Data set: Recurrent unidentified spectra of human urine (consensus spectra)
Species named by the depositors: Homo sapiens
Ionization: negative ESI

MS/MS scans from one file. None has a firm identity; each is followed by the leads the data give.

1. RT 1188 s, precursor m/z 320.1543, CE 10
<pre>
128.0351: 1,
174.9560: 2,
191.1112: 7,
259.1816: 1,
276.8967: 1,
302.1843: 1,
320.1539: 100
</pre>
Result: Best ion formula, uncertain: C14H26NO5S-. Class: Carboxylic acids and derivatives.
Structure candidates for C14H27NO5S [M-H]-, most likely first: 2-acetamido-3-nonylsulfonylpropanoic acid, CCCCCCCCCS(=O)(=O)CC(NC(C)=O)C(=O)O, p=0.15; CCCCCC(O)C(CCO)SCC(NC(C)=O)C(=O)O, p=0.10; something else, p=0.75
Assigned peaks: 320.1539 = precursor; 191.1112 = C9H19O2S-; 128.0351 = C5H6NO3-

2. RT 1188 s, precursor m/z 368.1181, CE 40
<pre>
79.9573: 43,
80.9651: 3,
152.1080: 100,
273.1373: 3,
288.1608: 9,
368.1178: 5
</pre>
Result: Tentative formulas, best first: C17H22NO6S- (100% of fragment height). The first would be C17H23NO6S as [M-H]-. Under C17H22NO6S-: fragment formulas: 288.1608 C17H22NO3-, 152.1080 C9H14NO-.

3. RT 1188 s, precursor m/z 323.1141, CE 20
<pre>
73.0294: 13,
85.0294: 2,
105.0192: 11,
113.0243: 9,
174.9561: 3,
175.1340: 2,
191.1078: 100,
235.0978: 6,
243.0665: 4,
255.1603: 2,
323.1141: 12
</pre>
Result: Best ion formula, uncertain: C16H19O7-.
Assigned peaks: 323.1141 = precursor; 243.0665 = C14H11O4- loss of C2H8O3; 235.0978 = C13H15O4- loss of C3H4O3; 191.1078 = C12H15O2-; 113.0243 = C5H5O3-; 105.0192 = C3H5O4-; 73.0294 = C3H5O2-

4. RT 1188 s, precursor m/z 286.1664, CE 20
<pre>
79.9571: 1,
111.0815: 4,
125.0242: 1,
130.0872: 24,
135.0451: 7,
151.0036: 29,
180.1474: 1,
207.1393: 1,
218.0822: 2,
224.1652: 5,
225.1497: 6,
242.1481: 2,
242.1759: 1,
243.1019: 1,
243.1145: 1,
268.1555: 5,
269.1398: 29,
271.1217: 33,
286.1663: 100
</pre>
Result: Best ion formula, uncertain: C14H24NO5-.
Assigned peaks: 286.1663 = precursor; 269.1398 = C14H21O5- loss of NH3; 268.1555 = C14H22NO4- loss of H2O; 225.1497 = C13H21O3- loss of CH3NO2; 224.1652 = C13H22NO2- loss of CH2O3; 135.0451 = C8H7O2-; 130.0872 = C6H12NO2-; 111.0815 = C7H11O-

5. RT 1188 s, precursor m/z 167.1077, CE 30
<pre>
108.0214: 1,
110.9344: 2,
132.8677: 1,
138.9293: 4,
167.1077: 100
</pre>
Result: Best ion formula, uncertain: C10H15O2-. This scan alone may not settle the call.

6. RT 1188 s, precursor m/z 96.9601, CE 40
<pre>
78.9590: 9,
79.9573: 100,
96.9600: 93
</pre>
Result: Best ion formula, uncertain: HO4S-. May be an in-source fragment.

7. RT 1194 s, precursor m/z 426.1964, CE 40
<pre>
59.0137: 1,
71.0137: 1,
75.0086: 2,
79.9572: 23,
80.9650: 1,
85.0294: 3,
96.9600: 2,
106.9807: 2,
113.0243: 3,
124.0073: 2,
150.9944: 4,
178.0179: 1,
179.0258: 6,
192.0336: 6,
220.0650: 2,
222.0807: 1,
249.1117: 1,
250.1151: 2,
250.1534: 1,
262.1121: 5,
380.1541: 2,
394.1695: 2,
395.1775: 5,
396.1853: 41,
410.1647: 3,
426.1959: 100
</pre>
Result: Tentative formulas, best first: C21H32NO6S- (97% of fragment height). The first would be C21H33NO6S as [M-H]-. Under C21H32NO6S-: fragment formulas: 410.1647 C20H28NO6S-, 396.1853 C20H30NO5S-, 394.1695 C20H28NO5S-, 380.1541 C19H26NO5S-, 262.1121 C11H20NO4S-, 220.0650 C8H14NO4S-, 192.0336 C6H10NO4S-, 124.0073 C2H6NO3S-, 113.0243 C5H5O3-, 106.9807 C2H3O3S-, 96.9600 HO4S-, 85.0294 C4H5O2-. Neutral losses: CH2O to 396.1853.

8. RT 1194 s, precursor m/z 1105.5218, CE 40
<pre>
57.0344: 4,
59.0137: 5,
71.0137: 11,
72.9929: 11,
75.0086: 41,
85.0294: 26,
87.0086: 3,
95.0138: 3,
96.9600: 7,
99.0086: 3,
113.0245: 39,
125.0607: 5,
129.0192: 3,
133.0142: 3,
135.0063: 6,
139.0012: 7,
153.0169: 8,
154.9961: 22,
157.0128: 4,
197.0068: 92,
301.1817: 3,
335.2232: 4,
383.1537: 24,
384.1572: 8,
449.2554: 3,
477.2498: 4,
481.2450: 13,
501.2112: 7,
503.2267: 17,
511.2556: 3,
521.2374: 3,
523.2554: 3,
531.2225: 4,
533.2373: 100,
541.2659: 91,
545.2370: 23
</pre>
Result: By mass alone: 113.0245 C5H5O3-, 85.0294 C4H5O2-, 75.0086 C2H3O3-, 72.9929 C2HO3-, 71.0137 C3H3O2-, 59.0137 C2H3O2-. Often a marker: 113.0245 (hexuronic acid or hexose fragment); isomers are possible.

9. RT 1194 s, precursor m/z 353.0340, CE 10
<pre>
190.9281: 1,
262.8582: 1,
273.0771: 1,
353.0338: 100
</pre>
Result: Best ion formula, uncertain: C15H13O8S-.

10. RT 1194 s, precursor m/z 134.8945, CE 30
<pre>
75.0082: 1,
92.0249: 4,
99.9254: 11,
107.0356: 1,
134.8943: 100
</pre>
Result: Reads as inorganic or metal-containing ion.

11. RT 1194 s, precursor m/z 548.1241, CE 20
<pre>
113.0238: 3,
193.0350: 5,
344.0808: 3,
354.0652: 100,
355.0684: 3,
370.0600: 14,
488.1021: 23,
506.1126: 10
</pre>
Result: Neutral losses: C2H2O to 506.1126, C2H4O2 to 488.1021.

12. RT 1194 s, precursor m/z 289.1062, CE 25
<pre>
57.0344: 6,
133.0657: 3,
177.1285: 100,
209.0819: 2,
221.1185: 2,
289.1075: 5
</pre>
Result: Best ion formula, uncertain: C16H17O5-. May be an in-source fragment.

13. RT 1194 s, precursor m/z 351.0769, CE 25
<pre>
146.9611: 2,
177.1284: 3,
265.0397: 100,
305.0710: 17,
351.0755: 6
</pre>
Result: Tentative formulas, best first: C14H15N4O5S- (91% of fragment height). Under C14H15N4O5S-: main product ions: 305.0710 C13H13N4O3S-, 265.0397 C10H9N4O3S-. Neutral losses: CH2O2 to 305.0710.

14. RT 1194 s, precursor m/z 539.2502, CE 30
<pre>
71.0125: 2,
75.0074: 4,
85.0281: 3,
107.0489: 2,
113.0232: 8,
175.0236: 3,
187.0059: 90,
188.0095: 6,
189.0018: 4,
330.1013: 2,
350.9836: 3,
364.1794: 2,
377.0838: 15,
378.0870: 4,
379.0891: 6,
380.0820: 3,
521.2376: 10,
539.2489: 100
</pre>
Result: Best ion formula, uncertain: C27H39O11-. This spectrum alone may not be enough to confirm it.

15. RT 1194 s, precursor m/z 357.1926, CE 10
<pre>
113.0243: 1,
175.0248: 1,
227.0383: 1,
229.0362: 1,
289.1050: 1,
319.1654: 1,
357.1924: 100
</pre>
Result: Best ion formula, uncertain: C18H29O7-.
Assigned peaks: 357.1924 = precursor; 229.0362 = C9H9O7-; 175.0248 = C6H7O6-; 113.0243 = C5H5O3-

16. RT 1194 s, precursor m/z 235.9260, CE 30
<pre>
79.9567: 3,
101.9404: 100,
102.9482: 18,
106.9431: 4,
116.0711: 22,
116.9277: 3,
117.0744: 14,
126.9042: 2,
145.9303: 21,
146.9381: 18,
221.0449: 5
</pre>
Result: Reads as inorganic or metal-containing ion.
